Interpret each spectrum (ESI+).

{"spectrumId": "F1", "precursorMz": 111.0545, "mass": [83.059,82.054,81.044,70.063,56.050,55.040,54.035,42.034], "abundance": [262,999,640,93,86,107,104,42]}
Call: Likely formula C5H6N2O ([M+H]+, ion C5H7N2O+). Observed at 65 s.

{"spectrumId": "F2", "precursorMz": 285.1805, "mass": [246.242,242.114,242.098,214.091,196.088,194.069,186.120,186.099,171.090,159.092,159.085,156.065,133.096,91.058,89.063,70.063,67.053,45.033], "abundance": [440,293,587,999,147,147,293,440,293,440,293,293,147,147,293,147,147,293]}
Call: Fragments with one fitting formula: 133.096 C5H13N2O2+, 45.033 C2H5O+. The spectrum may be mixed. Observed at 66 s.

{"spectrumId": "F3", "precursorMz": 300.2010, "mass": [177.116,168.120,133.087,89.061,45.033], "abundance": [51,42,227,999,845], "annotation": ["","","","","C2H5O+"]}
Call: The ion is C12H30NO7+. (p = 0.91). Observed at 66 s.

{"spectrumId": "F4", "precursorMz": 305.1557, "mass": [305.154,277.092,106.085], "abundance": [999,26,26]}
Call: Best ion formula, uncertain: C12H26NaO7+. This ion alone may not settle the call. Observed at 67 s.

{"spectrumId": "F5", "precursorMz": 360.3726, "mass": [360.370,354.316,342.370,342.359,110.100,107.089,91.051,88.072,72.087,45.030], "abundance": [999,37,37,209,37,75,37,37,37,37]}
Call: Best ion formula, uncertain: C22H48NO2+. What was isolated is the M+2 isotope of that ion. Observed at 67 s.

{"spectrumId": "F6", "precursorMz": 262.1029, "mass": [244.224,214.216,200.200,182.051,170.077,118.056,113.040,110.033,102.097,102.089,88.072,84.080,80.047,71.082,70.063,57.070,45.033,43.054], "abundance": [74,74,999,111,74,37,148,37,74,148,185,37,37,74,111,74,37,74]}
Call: Fragments with one fitting formula: 57.070 C4H9+, 43.054 C3H7+. Observed at 67 s.

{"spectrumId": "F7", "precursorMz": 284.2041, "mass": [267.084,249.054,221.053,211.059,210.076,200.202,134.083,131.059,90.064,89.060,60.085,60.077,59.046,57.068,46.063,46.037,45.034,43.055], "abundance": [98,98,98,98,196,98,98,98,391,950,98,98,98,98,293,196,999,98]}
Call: Fragments with one fitting formula: 57.068 C4H9+, 45.034 C2H5O+, 43.055 C3H7+. Observed at 67 s.

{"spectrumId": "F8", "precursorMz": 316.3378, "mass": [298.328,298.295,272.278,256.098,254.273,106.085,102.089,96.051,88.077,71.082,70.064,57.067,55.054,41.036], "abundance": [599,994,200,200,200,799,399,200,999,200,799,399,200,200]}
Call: Neutral losses: H2O to 298.328. Fragments with one fitting formula: 106.085 C4H12NO2+, 70.064 C4H8N+, 55.054 C4H7+. Observed at 67 s.

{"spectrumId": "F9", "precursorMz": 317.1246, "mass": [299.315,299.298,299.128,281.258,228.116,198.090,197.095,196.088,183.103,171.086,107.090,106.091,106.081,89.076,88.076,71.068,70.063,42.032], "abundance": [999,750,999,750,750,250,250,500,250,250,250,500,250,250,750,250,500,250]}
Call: Fragments with one fitting formula: 171.086 C6H11N4O2+, 88.076 C4H10NO+, 42.032 C2H4N+. Observed at 67 s.

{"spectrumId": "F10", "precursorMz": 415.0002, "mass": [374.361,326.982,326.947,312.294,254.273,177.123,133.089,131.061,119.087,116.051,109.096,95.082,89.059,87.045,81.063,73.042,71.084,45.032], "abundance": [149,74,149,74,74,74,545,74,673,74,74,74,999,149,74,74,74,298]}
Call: Fragments with one fitting formula: 89.059 C4H9O2+, 87.045 C4H7O2+, 71.084 C5H11+, 45.032 C2H5O+. The spectrum may be mixed. Observed at 67 s.

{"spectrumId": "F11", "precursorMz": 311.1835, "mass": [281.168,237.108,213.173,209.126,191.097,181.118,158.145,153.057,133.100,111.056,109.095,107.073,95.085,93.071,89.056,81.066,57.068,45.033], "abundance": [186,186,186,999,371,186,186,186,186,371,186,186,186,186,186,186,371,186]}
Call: The ion is C17H27O5+. This scan alone may not settle the call. Some main peaks are unassigned, so the spectrum may be mixed. The spectrum may be mixed. Observed at 68 s.

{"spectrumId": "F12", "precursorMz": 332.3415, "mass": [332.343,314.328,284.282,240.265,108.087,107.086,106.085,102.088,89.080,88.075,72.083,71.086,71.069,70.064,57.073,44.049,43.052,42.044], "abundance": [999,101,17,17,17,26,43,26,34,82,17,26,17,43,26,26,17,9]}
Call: Best ion formula, uncertain: C20H44NO2+. What was isolated is the M+2 isotope of that ion. Observed at 68 s.

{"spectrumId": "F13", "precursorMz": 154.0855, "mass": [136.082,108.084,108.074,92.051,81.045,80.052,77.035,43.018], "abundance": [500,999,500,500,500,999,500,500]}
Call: Best ion formula, uncertain: C8H12NO2+. Some main peaks are unassigned, so the spectrum may be mixed. Observed at 68 s.

{"spectrumId": "F14", "precursorMz": 330.3364, "mass": [330.337,312.329,286.309,106.085,102.091,88.075,71.084,70.063,57.070,44.048,43.053], "abundance": [999,73,8,37,16,44,6,24,18,5,7], "annotation": ["C20H44NO2+ (precursor)","","C18H40NO+ (C2H4O lost)","","","","C5H11+","","C4H9+","","C3H7+"]}
Call: The ion is C20H44NO2+. (p = 1.00). Observed at 69 s.

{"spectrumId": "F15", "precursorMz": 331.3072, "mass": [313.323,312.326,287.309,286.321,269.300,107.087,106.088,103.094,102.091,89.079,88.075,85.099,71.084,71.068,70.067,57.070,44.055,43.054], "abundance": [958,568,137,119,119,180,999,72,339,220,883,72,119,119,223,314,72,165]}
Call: Fragments with one fitting formula: 88.075 C4H10NO+, 71.084 C5H11+, 57.070 C4H9+, 43.054 C3H7+. Observed at 69 s.

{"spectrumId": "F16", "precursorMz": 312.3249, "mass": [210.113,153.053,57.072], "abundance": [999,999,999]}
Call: The ion is C20H42NO+. This ion alone may not settle the call. The spectrum may be mixed. Observed at 69 s.

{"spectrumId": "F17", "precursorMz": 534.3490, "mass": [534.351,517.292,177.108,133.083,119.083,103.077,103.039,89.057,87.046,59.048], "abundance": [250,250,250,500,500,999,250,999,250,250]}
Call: The ion is C23H52NO12+. This scan alone may not settle the call. Some main peaks are unassigned, so the spectrum may be mixed. The spectrum may be mixed. Observed at 70 s.

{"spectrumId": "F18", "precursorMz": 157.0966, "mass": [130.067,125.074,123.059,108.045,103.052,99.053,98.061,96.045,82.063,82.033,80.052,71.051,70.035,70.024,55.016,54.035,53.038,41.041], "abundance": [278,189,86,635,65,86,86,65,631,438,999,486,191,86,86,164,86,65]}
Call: Fragments with one fitting formula: 96.045 C5H6NO+, 54.035 C3H4N+. Observed at 70 s.

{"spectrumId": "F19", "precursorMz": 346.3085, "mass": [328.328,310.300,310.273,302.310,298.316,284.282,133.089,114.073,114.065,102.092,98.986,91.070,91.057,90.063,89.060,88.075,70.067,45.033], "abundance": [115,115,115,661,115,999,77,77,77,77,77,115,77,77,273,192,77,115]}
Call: Fragments with one fitting formula: 102.092 C5H12NO+, 89.060 C4H9O2+, 88.075 C4H10NO+, 45.033 C2H5O+. Observed at 70 s.

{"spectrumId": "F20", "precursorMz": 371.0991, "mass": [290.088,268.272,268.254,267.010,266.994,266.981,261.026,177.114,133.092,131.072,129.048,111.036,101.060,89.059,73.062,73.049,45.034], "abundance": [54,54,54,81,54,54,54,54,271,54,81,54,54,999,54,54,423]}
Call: Fragments with one fitting formula: 89.059 C4H9O2+, 45.034 C2H5O+. Observed at 70 s.

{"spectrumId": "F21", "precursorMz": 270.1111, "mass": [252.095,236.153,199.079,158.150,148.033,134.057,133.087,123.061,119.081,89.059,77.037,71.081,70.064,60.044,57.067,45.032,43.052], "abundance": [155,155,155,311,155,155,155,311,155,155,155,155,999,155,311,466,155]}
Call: Fragments with one fitting formula: 89.059 C4H9O2+, 70.064 C4H8N+, 60.044 C2H6NO+, 45.032 C2H5O+. The spectrum may be mixed. Observed at 71 s.

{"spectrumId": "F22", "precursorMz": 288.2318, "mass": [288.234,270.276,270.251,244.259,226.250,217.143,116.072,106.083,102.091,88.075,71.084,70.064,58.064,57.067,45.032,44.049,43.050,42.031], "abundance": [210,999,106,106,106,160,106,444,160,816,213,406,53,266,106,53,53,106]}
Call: Fragments with one fitting formula: 116.072 C5H10NO2+, 88.075 C4H10NO+, 71.084 C5H11+, 70.064 C4H8N+, 58.064 C3H8N+, 45.032 C2H5O+, 44.049 C2H6N+. Observed at 72 s.

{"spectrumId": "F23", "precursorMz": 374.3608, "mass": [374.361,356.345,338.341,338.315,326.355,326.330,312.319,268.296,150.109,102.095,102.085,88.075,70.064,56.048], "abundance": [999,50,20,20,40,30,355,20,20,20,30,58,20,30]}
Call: Best ion formula, uncertain: C22H48NO3+. Observed at 72 s.

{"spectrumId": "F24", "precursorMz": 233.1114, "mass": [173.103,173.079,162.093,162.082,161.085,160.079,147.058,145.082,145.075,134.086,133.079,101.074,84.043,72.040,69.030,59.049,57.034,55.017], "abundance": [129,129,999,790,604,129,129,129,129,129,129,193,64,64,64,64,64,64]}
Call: Fragments with one fitting formula: 59.049 C3H7O+, 57.034 C3H5O+, 55.017 C3H3O+. The spectrum may be mixed. Observed at 82 s.

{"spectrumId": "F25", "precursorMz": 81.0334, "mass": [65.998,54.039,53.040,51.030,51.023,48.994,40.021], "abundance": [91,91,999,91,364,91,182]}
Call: Neutral losses: CH2O to 51.023. Fragments with one fitting formula: 51.023 C4H3+. Observed at 83 s.

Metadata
Organism or sample type: Homo sapiens
Acquired on: ABI Sciex 6600 TripleTOF
This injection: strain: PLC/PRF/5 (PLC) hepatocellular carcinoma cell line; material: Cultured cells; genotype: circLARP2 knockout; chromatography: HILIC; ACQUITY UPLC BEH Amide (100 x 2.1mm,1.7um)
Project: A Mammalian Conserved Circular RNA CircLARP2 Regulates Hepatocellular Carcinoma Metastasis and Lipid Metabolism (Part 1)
